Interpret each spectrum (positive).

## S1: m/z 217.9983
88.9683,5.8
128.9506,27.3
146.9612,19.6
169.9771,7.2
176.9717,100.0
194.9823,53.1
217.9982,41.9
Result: Reads as inorganic or metal-containing ion. tR 12.3 min.

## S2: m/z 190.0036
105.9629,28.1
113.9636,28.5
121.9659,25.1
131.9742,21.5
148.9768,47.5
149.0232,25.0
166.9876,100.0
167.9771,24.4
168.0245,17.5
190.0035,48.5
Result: Reads as inorganic or metal-containing ion. tR 12.3 min.

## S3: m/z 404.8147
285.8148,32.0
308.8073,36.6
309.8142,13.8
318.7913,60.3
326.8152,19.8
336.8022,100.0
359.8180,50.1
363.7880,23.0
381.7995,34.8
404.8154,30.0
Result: Reads as inorganic or metal-containing ion. tR 12.3 min.

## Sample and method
MS platform: Q Exactive
Method: C18 positive ESI Q Exactive Plus
Run type: blank
Data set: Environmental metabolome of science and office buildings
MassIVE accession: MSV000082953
